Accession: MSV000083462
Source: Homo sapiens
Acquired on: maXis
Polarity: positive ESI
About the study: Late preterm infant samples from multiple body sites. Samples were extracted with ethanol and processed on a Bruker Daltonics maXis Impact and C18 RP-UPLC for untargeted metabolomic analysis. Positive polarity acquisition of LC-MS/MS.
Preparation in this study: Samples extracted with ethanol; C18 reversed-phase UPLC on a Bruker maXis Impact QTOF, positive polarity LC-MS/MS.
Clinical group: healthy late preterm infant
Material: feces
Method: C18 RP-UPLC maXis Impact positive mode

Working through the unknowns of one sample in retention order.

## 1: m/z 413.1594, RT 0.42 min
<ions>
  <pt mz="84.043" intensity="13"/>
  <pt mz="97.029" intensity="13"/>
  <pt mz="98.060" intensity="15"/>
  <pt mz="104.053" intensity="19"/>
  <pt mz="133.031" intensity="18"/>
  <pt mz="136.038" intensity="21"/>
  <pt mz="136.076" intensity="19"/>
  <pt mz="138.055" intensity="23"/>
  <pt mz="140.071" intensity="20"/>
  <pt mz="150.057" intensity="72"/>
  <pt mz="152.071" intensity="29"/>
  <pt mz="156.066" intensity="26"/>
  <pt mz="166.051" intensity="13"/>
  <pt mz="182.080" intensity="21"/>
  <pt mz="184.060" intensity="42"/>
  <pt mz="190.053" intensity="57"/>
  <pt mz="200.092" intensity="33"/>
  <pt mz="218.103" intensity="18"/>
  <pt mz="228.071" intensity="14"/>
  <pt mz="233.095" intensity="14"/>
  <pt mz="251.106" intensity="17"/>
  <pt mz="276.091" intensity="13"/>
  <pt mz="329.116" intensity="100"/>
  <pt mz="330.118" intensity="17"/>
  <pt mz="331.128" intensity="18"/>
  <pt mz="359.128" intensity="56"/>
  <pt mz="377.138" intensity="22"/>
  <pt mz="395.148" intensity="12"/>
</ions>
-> Mass differences fit 2 H2O to 377.138, 3 H2O to 359.128, C6H10O5 to 251.106, C6H12O6 to 233.095. Tentative formulas, best first: C19H29N2O4S2+ 0.16.

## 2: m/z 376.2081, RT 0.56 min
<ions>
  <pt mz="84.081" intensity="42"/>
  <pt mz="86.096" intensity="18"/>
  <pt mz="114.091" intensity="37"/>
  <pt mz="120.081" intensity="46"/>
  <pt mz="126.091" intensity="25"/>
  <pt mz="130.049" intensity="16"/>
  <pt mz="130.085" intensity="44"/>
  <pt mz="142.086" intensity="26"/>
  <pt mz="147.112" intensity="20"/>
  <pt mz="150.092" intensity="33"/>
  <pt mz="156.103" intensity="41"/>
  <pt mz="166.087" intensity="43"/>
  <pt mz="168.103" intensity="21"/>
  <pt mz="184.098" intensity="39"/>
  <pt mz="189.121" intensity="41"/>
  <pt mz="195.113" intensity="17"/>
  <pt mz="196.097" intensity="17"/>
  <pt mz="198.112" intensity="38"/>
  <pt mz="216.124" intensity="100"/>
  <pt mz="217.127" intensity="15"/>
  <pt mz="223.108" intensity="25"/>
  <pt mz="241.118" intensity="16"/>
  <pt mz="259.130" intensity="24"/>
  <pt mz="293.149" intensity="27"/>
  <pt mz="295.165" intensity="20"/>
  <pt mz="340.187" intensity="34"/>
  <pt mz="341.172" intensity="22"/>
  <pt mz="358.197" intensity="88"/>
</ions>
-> Ion formula probably C16H30N3O7+. Estimated probability 0.69.
Peak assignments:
  358.197: C16H28N3O6+ loss of H2O
  341.172: C16H25N2O6+ loss of H2O + NH3
  340.187: C16H26N3O5+ loss of 2 H2O
  295.165: C15H23N2O4+ loss of CH7NO3
  293.149: C15H21N2O4+ loss of CH9NO3
  259.130: C11H19N2O5+
  241.118: C11H17N2O4+
  216.124: C10H18NO4+
  198.112: C10H16NO3+
  196.097: C10H14NO3+
  195.113: C10H15N2O2+
  184.098: C9H14NO3+
  168.103: C9H14NO2+
  166.087: C9H12NO2+
  156.103: C8H14NO2+
  150.092: C9H12NO+
  147.112: C6H15N2O2+
  142.086: C7H12NO2+
  130.085: C6H12NO2+
  130.049: C5H8NO3+
  126.091: C7H12NO+
  120.081: C8H10N+
  114.091: C6H12NO+
  86.096: C5H12N+
  84.081: C5H10N+

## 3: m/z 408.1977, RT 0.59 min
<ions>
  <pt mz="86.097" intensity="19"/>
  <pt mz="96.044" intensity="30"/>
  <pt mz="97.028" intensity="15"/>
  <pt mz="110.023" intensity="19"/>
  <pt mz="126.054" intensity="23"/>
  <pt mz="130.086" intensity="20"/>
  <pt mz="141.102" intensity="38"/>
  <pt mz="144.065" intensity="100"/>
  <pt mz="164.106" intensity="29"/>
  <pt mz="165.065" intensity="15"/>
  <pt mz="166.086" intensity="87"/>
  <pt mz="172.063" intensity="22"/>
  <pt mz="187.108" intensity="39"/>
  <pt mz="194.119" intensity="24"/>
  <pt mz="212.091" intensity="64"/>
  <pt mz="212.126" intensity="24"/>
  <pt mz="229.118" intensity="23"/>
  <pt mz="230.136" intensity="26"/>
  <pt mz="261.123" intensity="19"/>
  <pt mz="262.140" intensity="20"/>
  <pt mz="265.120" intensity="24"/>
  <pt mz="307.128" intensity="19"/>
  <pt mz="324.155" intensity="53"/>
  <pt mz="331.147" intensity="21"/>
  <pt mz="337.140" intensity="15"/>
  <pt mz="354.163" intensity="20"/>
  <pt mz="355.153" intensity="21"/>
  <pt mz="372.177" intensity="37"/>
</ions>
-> C16H30N3O9+; most likely C16H29N3O9 as [M+H]+. No structure assigned. Estimated probability 0.75.
Peak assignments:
  372.177: C16H26N3O7+ loss of 2 H2O
  355.153: C16H23N2O7+ loss of 2 H2O + NH3
  337.140: C16H21N2O6+ loss of H9NO3
  331.147: C14H23N2O7+ loss of C2H7NO2
  324.155: C15H22N3O5+ loss of CH8O4
  307.128: C15H19N2O5+
  265.120: C13H17N2O4+
  262.140: C10H20N3O5+
  261.123: C14H17N2O3+
  229.118: C10H17N2O4+
  212.126: C6H18N3O5+
  212.091: C10H14NO4+
  194.119: C11H16NO2+
  187.108: C8H15N2O3+
  166.086: C9H12NO2+
  165.065: C8H9N2O2+
  164.106: C10H14NO+
  144.065: C6H10NO3+
  141.102: C7H13N2O+
  130.086: C6H12NO2+
  126.054: C6H8NO2+
  110.023: C5H4NO2+
  97.028: C5H5O2+
  96.044: C5H6NO+
  86.097: C5H12N+
